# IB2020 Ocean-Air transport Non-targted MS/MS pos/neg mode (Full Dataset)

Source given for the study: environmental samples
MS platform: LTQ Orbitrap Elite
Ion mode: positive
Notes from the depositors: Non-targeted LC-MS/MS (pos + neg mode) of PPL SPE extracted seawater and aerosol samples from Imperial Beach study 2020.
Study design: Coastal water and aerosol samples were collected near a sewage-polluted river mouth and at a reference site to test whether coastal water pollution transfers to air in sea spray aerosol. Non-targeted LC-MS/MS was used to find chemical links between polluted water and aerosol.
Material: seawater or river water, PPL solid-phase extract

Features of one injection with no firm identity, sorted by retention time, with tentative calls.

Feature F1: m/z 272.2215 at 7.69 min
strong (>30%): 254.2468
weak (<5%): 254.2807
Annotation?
Composition C15H30NO3+; not identified further. This scan alone may not settle the call. Some main peaks are unassigned, so the spectrum may be mixed.

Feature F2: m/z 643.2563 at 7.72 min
strong (>30%): 281.0982 [C12H18NaO6+] 299.1088 [C12H20NaO7+] 367.1346 [C16H24NaO8+] 385.1452 [C16H26NaO9+] 453.1707 [C20H30NaO10+] 471.1811 [C20H32NaO11+] 643.2511 [precursor]
medium (5-30%): 195.0619 [C8H12NaO4+] 200.2364 201.2396 213.0723 [C8H14NaO5+] 539.2076 [C24H36NaO12+] 557.2175 [C24H38NaO13+ (loss of C4H6O2)]
Annotation?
[M+Na]+ of C28H44O15, probably CC(O)CC(=O)OC(C)CC(=O)OC(C)CC(=O)OC(C)CC(=O)OC(C)CC(=O)OC(C)CC(=O)OC(C)CC(=O)O. Likely class: Carboxylic acids and derivatives. Confidence 0.79.
Structure candidates for C28H44O15 [M+Na]+, most likely first: CC(O)CC(=O)OC(C)CC(=O)OC(C)CC(=O)OC(C)CC(=O)OC(C)CC(=O)OC(C)CC(=O)OC(C)CC(=O)O (79%) | none of these (21%)

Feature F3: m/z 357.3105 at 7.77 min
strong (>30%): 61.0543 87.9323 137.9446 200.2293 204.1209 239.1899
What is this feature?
Composition C20H41N2O3+; not identified further. This scan alone may not settle the call.

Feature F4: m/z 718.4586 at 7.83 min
strong (>30%): 225.1839 [C14H25O2+] 243.1580 [C13H23O4+]
medium (5-30%): 89.0591 [C4H9O2+] 133.0853 [C6H13O3+] 184.0725 200.2386
weak (<5%): 229.1436
Which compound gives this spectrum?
C33H68NO15+; most likely C33H64O15 as [M+NH4]+. No structure assigned. Confidence 0.84.

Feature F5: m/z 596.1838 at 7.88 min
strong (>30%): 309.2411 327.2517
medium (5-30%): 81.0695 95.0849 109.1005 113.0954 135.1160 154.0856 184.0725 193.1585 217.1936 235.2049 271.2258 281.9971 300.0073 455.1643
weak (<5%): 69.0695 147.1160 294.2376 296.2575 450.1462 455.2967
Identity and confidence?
Precursor loses C2H8NO4P to 455.1643. Low-mass fragments fit 154.0856 C8H12NO2+, 135.1160 C10H15+, 113.0954 C7H13O+, 109.1005 C8H13+, 95.0849 C7H11+, 81.0695 C6H9+.

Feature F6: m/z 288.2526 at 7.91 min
strong (>30%): 88.0751 [C4H10NO+] 227.1998 [C14H27O2+ (loss of C2H7NO)] 288.2524 [precursor]
medium (5-30%): 106.0857 [C4H12NO2+]
weak (<5%): 70.0647 [C4H8N+]
Which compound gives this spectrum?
[M+H]+ of C16H33NO3; a weak lead is Lauryl diethanolamide, CCCCCCCCCCCC(=O)N(CCO)CCO or something close to it. Likely class: Fatty Acyls. Confidence 0.61.
Structure candidates for C16H33NO3 [M+H]+, most likely first: Lauryl diethanolamide, CCCCCCCCCCCC(=O)N(CCO)CCO (61%) | 2-(2-hydroxyethylamino)ethyl dodecanoate, CCCCCCCCCCCC(=O)OCCNCCO (6%) | none of these (33%)

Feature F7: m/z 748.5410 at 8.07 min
strong (>30%): 59.0487 [C3H7O+] 75.0435 [C3H7O2+] 115.0747 [C6H11O2+] 117.0903 [C6H13O2+] 133.0853 [C6H13O3+] 173.1164 [C9H17O3+] 191.1267 [C9H19O4+]
medium (5-30%): 57.0330 [C3H5O+] 73.0279 [C3H5O2+] 89.0589 [C4H9O2+] 91.0381 [C3H7O3+] 97.0643 [C6H9O+] 99.0797 [C6H11O+] 101.0949 [C6H13O+] 113.0590 [C6H9O2+] 131.0691 [C6H11O3+] 175.1322 [C9H19O3+] 184.0720 230.2455 231.1565 249.1689 [C12H25O5+]
weak (<5%): 73.0642 [C4H9O+]
What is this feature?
C36H78NO14+; most likely C36H74O14 as [M+NH4]+. No structure assigned. Confidence 0.83.
Structure candidates for C36H74O14 [M+NH4]+, most likely first: CC(O)COC(C)COC(C)COC(C)COC(C)COC(C)COC(C)COC(C)COC(C)COC(C)COC(C)COCC(O)CO (in silico) (4%) | OCCCOCCCOCCCOCCCOCC(COCCCOCCCOCCCOCCCO)OCCCOCCCOCCCO (3%) | CC(O)COC(C)COC(C)COC(C)COC(C)COC(C)COC(C)COC(C)COC(C)COC(C)COC(C)COC(CO)CO (in silico) (3%) | none of these (90%)

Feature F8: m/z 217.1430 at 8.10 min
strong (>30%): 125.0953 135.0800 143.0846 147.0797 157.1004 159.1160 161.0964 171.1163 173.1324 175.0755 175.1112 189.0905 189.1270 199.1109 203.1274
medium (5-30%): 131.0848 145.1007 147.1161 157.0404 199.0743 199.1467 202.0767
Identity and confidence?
Composition C11H21O4+; not identified further. This scan alone may not settle the call.

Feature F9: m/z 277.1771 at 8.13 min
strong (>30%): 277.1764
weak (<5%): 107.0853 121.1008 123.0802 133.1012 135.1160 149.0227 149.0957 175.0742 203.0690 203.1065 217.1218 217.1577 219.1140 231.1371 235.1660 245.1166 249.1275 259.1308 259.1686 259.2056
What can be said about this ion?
Composition C15H26NaO3+; not identified further. This ion alone may not settle the call.

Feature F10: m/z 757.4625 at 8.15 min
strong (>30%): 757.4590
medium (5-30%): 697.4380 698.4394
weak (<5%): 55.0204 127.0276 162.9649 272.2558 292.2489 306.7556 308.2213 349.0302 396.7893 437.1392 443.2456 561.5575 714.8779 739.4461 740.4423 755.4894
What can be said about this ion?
Tentative composition C42H65N2O10+. This scan alone may not settle the call.

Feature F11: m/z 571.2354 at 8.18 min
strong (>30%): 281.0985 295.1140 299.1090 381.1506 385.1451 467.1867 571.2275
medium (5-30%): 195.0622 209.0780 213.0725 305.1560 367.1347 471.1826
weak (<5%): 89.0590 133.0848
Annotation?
Formula candidates: C25H40NaO13+, score 0.57. The first would be C25H40O13 as [M+Na]+. If C25H40NaO13+: main product ions: 467.1867 C21H32NaO10+, 385.1451 C16H26NaO9+, 381.1506 C17H26NaO8+, 367.1347 C16H24NaO8+, 305.1560 C12H26NaO7+, 299.1090 C12H20NaO7+, 295.1140 C13H20NaO6+, 281.0985 C12H18NaO6+, 213.0725 C8H14NaO5+, 209.0780 C9H14NaO4+, 195.0622 C8H12NaO4+, 133.0848 C6H13O3+, 89.0590 C4H9O2+.

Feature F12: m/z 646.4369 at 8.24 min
strong (>30%): 89.0591 [C4H9O2+] 133.0854 [C6H13O3+] 139.1111 [C9H15O+] 171.1373 [C10H19O2+] 183.1373 [C11H19O2+] 257.1737 [C14H25O4+] 258.1773
medium (5-30%): 87.0435 [C4H7O2+] 121.1009 [C9H13+] 177.1115 [C8H17O4+] 215.1631 [C12H23O3+] 259.1796
weak (<5%): 103.0752 [C5H11O2+] 184.0719
What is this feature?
[M+NH4]+ of C30H60O13; best candidate, uncertain: CCCCCCCC(=O)OCCOCCOCCOCCOCCOCCOCCOCCOCCOCCOCCO. Likely class: Fatty Acyls. This scan alone may not settle the call. Confidence 0.67.
Structure candidates for C30H60O13 [M+NH4]+, most likely first: CCCCCCCC(=O)OCCOCCOCCOCCOCCOCCOCCOCCOCCOCCOCCO (67%) | CCCCC(CC)C(=O)OCCOCCOCCOCCOCCOCCOCCOCCOCCOCCOCCO (7%) | none of these (26%)

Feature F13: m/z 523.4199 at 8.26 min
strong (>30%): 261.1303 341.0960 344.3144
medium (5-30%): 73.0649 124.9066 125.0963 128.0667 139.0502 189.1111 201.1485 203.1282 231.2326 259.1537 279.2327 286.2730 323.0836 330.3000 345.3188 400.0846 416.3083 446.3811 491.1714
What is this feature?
Low-mass fragments fit 139.0502 C6H7N2O2+, 73.0649 C4H9O+.

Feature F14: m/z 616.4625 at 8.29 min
strong (>30%): 59.0494 [C3H7O+] 117.0904 [C6H13O2+] 488.3557
medium (5-30%): 115.0745 [C6H11O2+] 175.1318 [C9H19O3+] 233.1745 [C12H25O4+] 470.3460
weak (<5%): 89.0595 [C4H9O2+ from *COC(C)CO] 106.8500 157.1224 [C9H17O2+] 236.1501
Identity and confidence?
[M+NH4]+ of C30H62O11, probably PPG (10), CC(O)COC(C)COC(C)COC(C)COC(C)COC(C)COC(C)COC(C)COC(C)COC(C)CO. Likely class: Organooxygen compounds. Confidence 0.86.
Structure candidates for C30H62O11 [M+NH4]+, most likely first: PPG (10), CC(O)COC(C)COC(C)COC(C)COC(C)COC(C)COC(C)COC(C)COC(C)COC(C)CO (86%) | CC(O)COC(C)COC(C)COC(C)COC(C)COCC(C)OCC(C)OCC(C)OCC(C)OCC(C)O (4%) | none of these (10%)

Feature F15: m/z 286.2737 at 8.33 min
strong (>30%): 212.2366 [C14H30N+ (loss of C3H6O2)] 286.2732 [precursor]
What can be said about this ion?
C17H36NO2+; most likely C17H35NO2 as [M+H]+. No structure assigned. Confidence 0.80.
